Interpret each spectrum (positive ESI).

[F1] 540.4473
89.060	52
131.074	7
133.086	100
134.086	6
151.094	6
177.113	39
221.140	11
239.149	9	C10H23O6+
283.176	8	C12H27O7+
327.203	76	C14H31O8+
328.205	8
365.100	17
Assignment: Ion C28H62NO8+, likely [M+NH4]+ of C28H58O8; structure open. Class: Organooxygen compounds. (p = 0.81). It comes off at 8.5 min.
Chance of each structure for C28H58O8 [M+NH4]+: CCCCCCCCCCCCCCOCCOCCOCCOCCOCCOCCOCCO, p=51% | CCCCCCCCCCCCC(C)OCCOCCOCCOCCOCCOCCOCCO (in silico), p=3% | not listed, p=46%

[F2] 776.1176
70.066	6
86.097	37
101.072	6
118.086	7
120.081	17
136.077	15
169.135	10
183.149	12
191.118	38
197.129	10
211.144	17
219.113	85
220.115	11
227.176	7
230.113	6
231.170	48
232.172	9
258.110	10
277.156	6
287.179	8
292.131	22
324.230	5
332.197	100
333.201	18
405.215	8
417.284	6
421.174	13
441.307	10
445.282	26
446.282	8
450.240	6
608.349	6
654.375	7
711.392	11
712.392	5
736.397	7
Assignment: Fragments with one fitting formula: 120.081 C8H10N+, 118.086 C5H12NO2+, 101.072 C4H9N2O+, 86.097 C5H12N+, 70.066 C4H8N+. It comes off at 5.3 min.

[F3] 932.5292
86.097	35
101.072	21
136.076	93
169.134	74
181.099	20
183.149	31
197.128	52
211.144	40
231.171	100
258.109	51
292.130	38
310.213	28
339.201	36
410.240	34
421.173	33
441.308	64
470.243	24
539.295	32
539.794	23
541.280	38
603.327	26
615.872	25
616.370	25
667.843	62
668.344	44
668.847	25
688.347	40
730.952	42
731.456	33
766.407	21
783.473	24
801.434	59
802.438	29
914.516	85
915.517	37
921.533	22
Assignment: Neutral losses: H2O to 914.516. Fragments with one fitting formula: 169.134 C9H17N2O+, 136.076 C8H10NO+, 101.072 C4H9N2O+, 86.097 C5H12N+. It comes off at 5.5 min.

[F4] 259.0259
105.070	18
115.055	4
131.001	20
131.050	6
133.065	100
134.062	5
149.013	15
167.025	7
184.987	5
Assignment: Likely metal adduct ion. This scan alone may not settle the call. (p = 0.81). It comes off at 5.7 min.

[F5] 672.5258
89.061	30
133.086	100	C6H13O3+
134.093	11
177.112	38	C8H17O4+
221.140	7	C10H21O5+
365.108	7
415.255	10	C18H39O10+
459.280	45	C20H43O11+
460.285	9
672.523	12	precursor
Assignment: Ion C34H74NO11+, likely [M+NH4]+ of C34H70O11; structure open. Class: Organooxygen compounds. This scan alone may not settle the call. (p = 0.84). It comes off at 8.4 min.
Chance of each structure for C34H70O11 [M+NH4]+: CCCCCCCCCCCCCCOCCOCCOCCOCCOCCOCCOCCOCCOCCOCCO, p=22% | CCCCCCCCCCCCC(C)OCCOCCOCCOCCOCCOCCOCCOCCOCCOCCO (in silico), p=4% | not listed, p=74%

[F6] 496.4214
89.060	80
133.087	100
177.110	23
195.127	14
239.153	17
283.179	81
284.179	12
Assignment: [M+NH4]+ of C26H54O7; a weak lead is 3,6,9,12,15,18-Hexaoxadotriacontan-1-ol, CCCCCCCCCCCCCCOCCOCCOCCOCCOCCOCCO or something close to it. This scan alone may not settle the call. (p = 0.51). It comes off at 8.5 min.
Chance of each structure for C26H54O7 [M+NH4]+: 3,6,9,12,15,18-Hexaoxadotriacontan-1-ol, CCCCCCCCCCCCCCOCCOCCOCCOCCOCCOCCO, p=51% | not listed, p=49%

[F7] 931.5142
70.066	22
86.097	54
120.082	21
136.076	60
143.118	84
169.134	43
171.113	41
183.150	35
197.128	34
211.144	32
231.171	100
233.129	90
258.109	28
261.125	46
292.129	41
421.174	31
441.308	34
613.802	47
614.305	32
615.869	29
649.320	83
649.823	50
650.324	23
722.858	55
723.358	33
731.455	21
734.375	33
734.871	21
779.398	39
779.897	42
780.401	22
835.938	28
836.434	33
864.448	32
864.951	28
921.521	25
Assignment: Fragments with one fitting formula: 169.134 C9H17N2O+, 143.118 C7H15N2O+, 136.076 C8H10NO+, 86.097 C5H12N+. It comes off at 5.4 min.

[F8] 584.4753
89.061	31	C4H9O2+
90.064	5
133.086	100	C6H13O3+
134.089	10
177.113	38	C8H17O4+
221.139	10	C10H21O5+
283.176	10	C12H27O7+
327.202	6	C14H31O8+
371.230	49
372.234	10
558.026	6
567.449	5	C30H63O9+
584.478	5	precursor
Assignment: Ion formula probably C30H66NO9+. Class: Organooxygen compounds. (p = 0.66). It comes off at 8.5 min.
Chance of each structure for C30H62O9 [M+NH4]+: CCCCCCCCCCCCCCOCCOCCOCCOCCOCCOCCOCCOCCO, p=47% | not listed, p=53%

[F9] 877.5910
309.279	13	C20H37O2+
310.284	4
365.107	4
874.562	3
877.586	100	precursor
Assignment: Ion formula probably C44H86NaO15+. This ion alone may not settle the call. (p = 0.70). It comes off at 8.9 min.

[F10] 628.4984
87.046	5
89.060	24	C4H9O2+
133.086	100	C6H13O3+
134.091	11
175.096	5	C8H15O4+
177.112	37	C8H17O4+
221.136	8
265.158	6	C19H21O+
415.253	41	C18H39O10+
416.257	11
625.034	10
628.497	8	precursor
Assignment: Ion C32H70NO10+, likely [M+NH4]+ of C32H66O10; structure open. Class: Organooxygen compounds. (p = 0.76). It comes off at 8.5 min.
Chance of each structure for C32H66O10 [M+NH4]+: CCCCCCCCCCCCCCOCCOCCOCCOCCOCCOCCOCCOCCOCCO, p=29% | CCCCCCCCCCCCC(C)OCCOCCOCCOCCOCCOCCOCCOCCOCCO (in silico), p=4% | not listed, p=67%

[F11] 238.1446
109.063	9
119.086	9	C9H11+
136.112	20	C9H14N+
148.077	17
162.094	4
178.123	100	C11H16NO+
179.128	9
238.144	7	precursor
Assignment: Ion C13H20NO3+, likely [M+H]+ of C13H19NO3; structure open. (p = 0.85). It comes off at 5.4 min.

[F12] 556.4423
89.061	47	C4H9O2+
133.085	100	C6H13O3+
134.089	7
175.095	5
177.111	38
178.115	5
221.142	5
327.205	11
371.227	50	C16H35O9+
372.232	14
Assignment: [M+NH4]+ of C28H58O9; probably Octaethylene glycol monododecyl ether, CCCCCCCCCCCCOCCOCCOCCOCCOCCOCCOCCOCCO or a near isomer. This scan alone may not settle the call. (p = 0.71). It comes off at 7.8 min.
Chance of each structure for C28H58O9 [M+NH4]+: Octaethylene glycol monododecyl ether, CCCCCCCCCCCCOCCOCCOCCOCCOCCOCCOCCOCCO, p=71% | not listed, p=29%

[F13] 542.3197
104.106	29	C5H14NO+
125.002	8
146.982	8	C2H5NaO4P+
184.073	100
185.078	7
337.270	7	C19H38NaO3+
483.251	32	C23H41NaO7P+
484.255	8
526.328	5
542.319	10	precursor
Assignment: Ion formula probably C26H50NNaO7P+. Class: Glycerophospholipids. (p = 0.87). It comes off at 6.8 min.

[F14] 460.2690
107.085	21	C8H11+
119.086	100	C9H11+
120.088	13
129.054	9	C6H9O3+
133.071	5
135.080	60	C9H11O+
415.216	7
Assignment: Ion formula probably C26H38NO6+. This scan alone may not settle the call. (p = 0.70). It comes off at 6.3 min.

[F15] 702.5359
89.061	38
133.086	100	C6H13O3+
134.093	6
177.112	46	C8H17O4+
178.115	7
221.141	9
265.166	9
309.196	6
309.279	6	C20H37O2+
415.251	5
459.281	6	C20H43O11+
503.305	59	C22H47O12+
504.310	14
644.016	7
702.538	24	precursor
Assignment: Ion formula probably C35H76NO12+. (p = 0.63). It comes off at 8.1 min.
Chance of each structure for C35H72O12 [M+NH4]+: CCCCCCCCCCCCCOCCOCCOCCOCCOCCOCCOCCOCCOCCOCCOCCO, p=26% | CCCCCCCCCCCC(C)OCCOCCOCCOCCOCCOCCOCCOCCOCCOCCOCCO (in silico), p=4% | not listed, p=70%

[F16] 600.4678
89.060	50	C4H9O2+
131.069	7
133.086	100	C6H13O3+
134.090	7
177.112	51	C8H17O4+
178.114	7
221.137	10
265.168	6
327.195	10
371.233	16
415.253	82	C18H39O10+
416.260	8
Assignment: [M+NH4]+ of C30H62O10; probably Polidocanol, CCCCCCCCCCCCOCCOCCOCCOCCOCCOCCOCCOCCOCCO or a near isomer. Class: Organooxygen compounds. (p = 0.73). It comes off at 7.7 min.
Chance of each structure for C30H62O10 [M+NH4]+: Polidocanol, CCCCCCCCCCCCOCCOCCOCCOCCOCCOCCOCCOCCOCCO, p=73% | not listed, p=27%

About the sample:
Source given for the study: food metagenome
Instrument: maXis
Study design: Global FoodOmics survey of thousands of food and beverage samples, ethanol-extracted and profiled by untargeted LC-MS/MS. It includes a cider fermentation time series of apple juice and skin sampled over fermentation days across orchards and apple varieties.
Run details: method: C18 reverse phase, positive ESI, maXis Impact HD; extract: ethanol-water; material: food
Dataset: GFOP - Food - Plate1-26;28
MassIVE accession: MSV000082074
